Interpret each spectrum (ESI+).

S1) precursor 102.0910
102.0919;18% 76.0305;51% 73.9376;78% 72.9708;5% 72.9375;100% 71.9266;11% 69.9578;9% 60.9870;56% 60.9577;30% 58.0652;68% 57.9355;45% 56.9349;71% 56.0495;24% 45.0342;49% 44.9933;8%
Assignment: Mass differences fit C2H6O to 56.0495. Fragments with one fitting formula: 58.0652 C3H8N+, 56.0495 C3H6N+, 45.0342 C2H5O+. Formula: undetermined. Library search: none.

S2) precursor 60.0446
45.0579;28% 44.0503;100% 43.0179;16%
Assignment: Ion formula C2H6NO+; adduct and structure open.

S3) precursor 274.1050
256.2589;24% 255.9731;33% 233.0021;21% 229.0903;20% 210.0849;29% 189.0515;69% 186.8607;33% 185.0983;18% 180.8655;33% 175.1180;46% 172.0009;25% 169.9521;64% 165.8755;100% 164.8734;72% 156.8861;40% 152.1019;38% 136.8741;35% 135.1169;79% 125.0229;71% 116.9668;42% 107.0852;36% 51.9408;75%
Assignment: Fragments with one fitting formula: 135.1169 C10H15+, 107.0852 C8H11+. Formula: undetermined. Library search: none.

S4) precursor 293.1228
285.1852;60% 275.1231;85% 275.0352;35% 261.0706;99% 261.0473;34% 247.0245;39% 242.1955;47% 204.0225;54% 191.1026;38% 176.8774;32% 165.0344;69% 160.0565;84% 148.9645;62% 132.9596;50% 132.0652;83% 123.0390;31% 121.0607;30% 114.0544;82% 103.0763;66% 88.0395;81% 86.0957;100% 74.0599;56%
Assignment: Fragments with one fitting formula: 132.0652 C5H10NO3+, 114.0544 C5H8NO2+, 103.0763 C5H11O2+, 88.0395 C3H6NO2+, 86.0957 C5H12N+, 74.0599 C3H8NO+. Often a marker: 86.0957 (leucine or isoleucine immonium); isomers are possible. Formula: undetermined. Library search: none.

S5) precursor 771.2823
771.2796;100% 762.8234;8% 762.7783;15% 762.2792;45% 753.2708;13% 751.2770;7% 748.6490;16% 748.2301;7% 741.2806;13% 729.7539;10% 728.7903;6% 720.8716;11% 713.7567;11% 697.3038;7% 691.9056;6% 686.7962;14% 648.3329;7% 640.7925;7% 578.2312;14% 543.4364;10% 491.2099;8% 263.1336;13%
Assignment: Mass differences fit H2O to 753.2708, HF to 751.2770. Formula: undetermined. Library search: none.

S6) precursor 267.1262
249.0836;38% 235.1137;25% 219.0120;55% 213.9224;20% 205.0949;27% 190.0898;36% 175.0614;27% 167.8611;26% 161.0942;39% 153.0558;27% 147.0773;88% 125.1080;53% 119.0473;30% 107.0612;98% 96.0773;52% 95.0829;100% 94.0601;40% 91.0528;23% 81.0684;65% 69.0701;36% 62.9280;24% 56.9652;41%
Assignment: Fragments with one fitting formula: 125.1080 C7H13N2+, 69.0701 C5H9+. Formula: undetermined. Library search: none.

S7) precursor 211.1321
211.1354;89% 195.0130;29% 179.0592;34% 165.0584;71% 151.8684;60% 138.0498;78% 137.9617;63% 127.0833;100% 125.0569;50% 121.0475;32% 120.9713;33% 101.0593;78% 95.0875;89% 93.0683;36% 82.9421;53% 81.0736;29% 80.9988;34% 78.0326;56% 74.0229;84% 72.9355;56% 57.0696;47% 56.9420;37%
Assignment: Fragments with one fitting formula: 57.0696 C4H9+. Formula: undetermined. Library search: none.

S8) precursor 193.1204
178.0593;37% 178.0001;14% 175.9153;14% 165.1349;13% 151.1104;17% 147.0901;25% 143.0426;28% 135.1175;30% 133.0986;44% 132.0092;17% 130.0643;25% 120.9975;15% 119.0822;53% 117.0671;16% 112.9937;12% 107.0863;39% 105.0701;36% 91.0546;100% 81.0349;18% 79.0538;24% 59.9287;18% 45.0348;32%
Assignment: Best ion formula, uncertain: C10H18NaO2+.
Ranked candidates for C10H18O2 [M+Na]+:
  Allyl heptanoate, C=CCOC(=O)CCCCCC 0.23
  1-Octen-3-yl acetate, C=CC(CCCCC)OC(C)=O 0.04
  none of these 0.73
Peak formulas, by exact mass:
  m/z 151.1104 C10H15O+
  m/z 135.1175 C10H15+
  m/z 107.0863 C8H11+
  m/z 105.0701 C8H9+
  m/z 91.0546 C7H7+
  m/z 79.0538 C6H7+

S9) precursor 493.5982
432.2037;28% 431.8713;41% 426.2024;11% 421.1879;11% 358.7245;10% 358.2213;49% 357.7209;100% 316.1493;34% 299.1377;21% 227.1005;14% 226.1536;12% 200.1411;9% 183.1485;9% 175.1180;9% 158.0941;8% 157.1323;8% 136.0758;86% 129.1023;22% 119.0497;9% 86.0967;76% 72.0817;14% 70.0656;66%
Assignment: Fragments with one fitting formula: 86.0967 C5H12N+, 72.0817 C4H10N+, 70.0656 C4H8N+. Often a marker: 86.0967 (leucine or isoleucine immonium), 70.0656 (proline immonium); isomers are possible. Formula: undetermined. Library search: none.

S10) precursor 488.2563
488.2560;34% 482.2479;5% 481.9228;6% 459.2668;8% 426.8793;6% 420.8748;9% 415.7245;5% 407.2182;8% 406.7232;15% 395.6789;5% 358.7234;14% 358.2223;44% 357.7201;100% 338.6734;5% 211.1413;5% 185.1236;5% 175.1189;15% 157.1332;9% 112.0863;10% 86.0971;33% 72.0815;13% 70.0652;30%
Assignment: Fragments with one fitting formula: 86.0971 C5H12N+, 72.0815 C4H10N+, 70.0652 C4H8N+. Often a marker: 86.0971 (leucine or isoleucine immonium), 70.0652 (proline immonium); isomers are possible. Formula: undetermined. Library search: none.

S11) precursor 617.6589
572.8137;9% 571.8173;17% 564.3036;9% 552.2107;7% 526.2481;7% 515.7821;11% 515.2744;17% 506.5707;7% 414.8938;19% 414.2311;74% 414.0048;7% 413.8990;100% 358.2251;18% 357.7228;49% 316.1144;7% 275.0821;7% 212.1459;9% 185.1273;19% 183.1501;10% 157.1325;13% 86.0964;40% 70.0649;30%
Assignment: Fragments with one fitting formula: 86.0964 C5H12N+, 70.0649 C4H8N+. Often a marker: 86.0964 (leucine or isoleucine immonium), 70.0649 (proline immonium); isomers are possible. Formula: undetermined. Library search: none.

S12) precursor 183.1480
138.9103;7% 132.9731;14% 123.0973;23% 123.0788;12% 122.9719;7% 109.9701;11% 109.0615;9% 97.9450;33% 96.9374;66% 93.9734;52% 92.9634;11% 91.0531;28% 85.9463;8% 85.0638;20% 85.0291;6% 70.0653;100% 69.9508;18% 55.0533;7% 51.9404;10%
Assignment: Fragments with one fitting formula: 70.0653 C4H8N+, 55.0533 C4H7+. Often a marker: 70.0653 (proline immonium); isomers are possible. Formula: undetermined. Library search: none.

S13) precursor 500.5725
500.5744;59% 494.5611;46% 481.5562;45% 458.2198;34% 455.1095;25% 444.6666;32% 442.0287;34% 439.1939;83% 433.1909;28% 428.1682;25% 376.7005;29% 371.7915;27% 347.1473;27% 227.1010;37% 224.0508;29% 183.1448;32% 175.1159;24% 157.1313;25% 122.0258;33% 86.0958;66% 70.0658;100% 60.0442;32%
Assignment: Fragments with one fitting formula: 86.0958 C5H12N+, 70.0658 C4H8N+, 60.0442 C2H6NO+. Often a marker: 86.0958 (leucine or isoleucine immonium), 70.0658 (proline immonium); isomers are possible. Formula: undetermined. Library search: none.

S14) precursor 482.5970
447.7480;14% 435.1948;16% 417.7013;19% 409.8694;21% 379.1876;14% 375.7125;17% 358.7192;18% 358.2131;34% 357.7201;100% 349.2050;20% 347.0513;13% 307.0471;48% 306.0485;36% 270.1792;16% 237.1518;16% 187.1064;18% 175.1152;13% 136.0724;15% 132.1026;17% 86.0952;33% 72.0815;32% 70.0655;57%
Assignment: Fragments with one fitting formula: 132.1026 C6H14NO2+, 86.0952 C5H12N+, 72.0815 C4H10N+, 70.0655 C4H8N+. Often a marker: 86.0952 (leucine or isoleucine immonium), 70.0655 (proline immonium); isomers are possible. Formula: undetermined. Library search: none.

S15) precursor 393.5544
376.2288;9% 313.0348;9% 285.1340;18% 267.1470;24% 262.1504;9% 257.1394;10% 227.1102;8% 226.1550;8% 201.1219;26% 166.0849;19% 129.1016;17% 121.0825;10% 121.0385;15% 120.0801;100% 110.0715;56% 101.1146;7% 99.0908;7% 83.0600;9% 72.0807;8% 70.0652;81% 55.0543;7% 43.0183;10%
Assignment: Fragments with one fitting formula: 120.0801 C8H10N+, 99.0908 C5H11N2+, 83.0600 C4H7N2+, 72.0807 C4H10N+, 70.0652 C4H8N+, 55.0543 C4H7+, 43.0183 C2H3O+. Often a marker: 120.0801 (phenylalanine immonium), 70.0652 (proline immonium); isomers are possible. Formula: undetermined. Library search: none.

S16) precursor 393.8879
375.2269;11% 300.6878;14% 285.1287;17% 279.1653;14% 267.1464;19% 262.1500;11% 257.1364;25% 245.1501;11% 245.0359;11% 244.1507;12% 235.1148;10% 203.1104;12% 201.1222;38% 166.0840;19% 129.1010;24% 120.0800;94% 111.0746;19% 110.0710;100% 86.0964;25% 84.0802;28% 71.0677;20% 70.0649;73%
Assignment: Fragments with one fitting formula: 86.0964 C5H12N+, 84.0802 C5H10N+, 70.0649 C4H8N+. Often a marker: 86.0964 (leucine or isoleucine immonium), 84.0802 (lysine or pipecolate immonium), 70.0649 (proline immonium); isomers are possible. Formula: undetermined. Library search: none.

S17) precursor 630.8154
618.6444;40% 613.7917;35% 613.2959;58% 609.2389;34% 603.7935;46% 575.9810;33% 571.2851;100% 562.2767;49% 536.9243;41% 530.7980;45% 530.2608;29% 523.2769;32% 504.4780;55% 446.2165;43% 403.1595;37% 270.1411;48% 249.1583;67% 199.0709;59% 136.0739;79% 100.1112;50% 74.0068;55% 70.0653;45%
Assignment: Fragments with one fitting formula: 100.1112 C6H14N+, 70.0653 C4H8N+. Often a marker: 70.0653 (proline immonium); isomers are possible. Formula: undetermined. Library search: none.

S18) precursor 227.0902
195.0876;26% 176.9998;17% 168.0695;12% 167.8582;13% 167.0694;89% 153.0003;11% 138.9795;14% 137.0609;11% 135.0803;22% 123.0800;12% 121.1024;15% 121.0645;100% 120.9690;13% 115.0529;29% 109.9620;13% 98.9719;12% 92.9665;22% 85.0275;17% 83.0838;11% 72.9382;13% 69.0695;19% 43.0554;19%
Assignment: Mass differences fit C2H4O2 to 167.0694. Fragments with one fitting formula: 69.0695 C5H9+. Formula candidates: C11H15O5+ (45% of fragment height). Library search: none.

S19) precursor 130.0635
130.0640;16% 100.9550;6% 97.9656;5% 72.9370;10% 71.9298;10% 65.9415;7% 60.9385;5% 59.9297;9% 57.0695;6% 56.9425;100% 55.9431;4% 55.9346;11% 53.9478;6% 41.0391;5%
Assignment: Fragments with one fitting formula: 57.0695 C4H9+, 41.0391 C3H5+. Formula: undetermined. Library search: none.

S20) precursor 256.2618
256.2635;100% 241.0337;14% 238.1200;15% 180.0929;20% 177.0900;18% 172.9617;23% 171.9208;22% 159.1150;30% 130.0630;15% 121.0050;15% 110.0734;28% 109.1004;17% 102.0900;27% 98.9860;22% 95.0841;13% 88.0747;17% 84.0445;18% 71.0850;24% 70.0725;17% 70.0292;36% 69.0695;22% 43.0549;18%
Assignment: Best ion formula, uncertain: C16H34NO+. The call may need more than this one scan.

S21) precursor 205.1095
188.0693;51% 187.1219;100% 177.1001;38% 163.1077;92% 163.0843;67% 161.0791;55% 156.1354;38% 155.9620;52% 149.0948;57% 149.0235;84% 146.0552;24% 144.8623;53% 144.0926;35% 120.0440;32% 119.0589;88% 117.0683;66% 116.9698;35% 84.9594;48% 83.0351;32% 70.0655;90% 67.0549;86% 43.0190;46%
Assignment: Fragments with one fitting formula: 70.0655 C4H8N+, 67.0549 C5H7+, 43.0190 C2H3O+. Often a marker: 70.0655 (proline immonium); isomers are possible. Formula: undetermined. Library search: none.

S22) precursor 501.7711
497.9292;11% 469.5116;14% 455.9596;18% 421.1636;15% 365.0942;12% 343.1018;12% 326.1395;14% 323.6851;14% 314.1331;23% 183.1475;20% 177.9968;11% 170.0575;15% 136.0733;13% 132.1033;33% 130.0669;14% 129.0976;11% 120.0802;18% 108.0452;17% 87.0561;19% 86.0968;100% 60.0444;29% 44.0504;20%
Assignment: Fragments with one fitting formula: 120.0802 C8H10N+, 108.0452 C6H6NO+, 87.0561 C3H7N2O+, 86.0968 C5H12N+, 60.0444 C2H6NO+, 44.0504 C2H6N+. Often a marker: 120.0802 (phenylalanine immonium), 86.0968 (leucine or isoleucine immonium); isomers are possible. Formula: undetermined. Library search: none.

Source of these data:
Species: Homo sapiens
Acquired on: 6545 Q-TOF LC/MS
Project: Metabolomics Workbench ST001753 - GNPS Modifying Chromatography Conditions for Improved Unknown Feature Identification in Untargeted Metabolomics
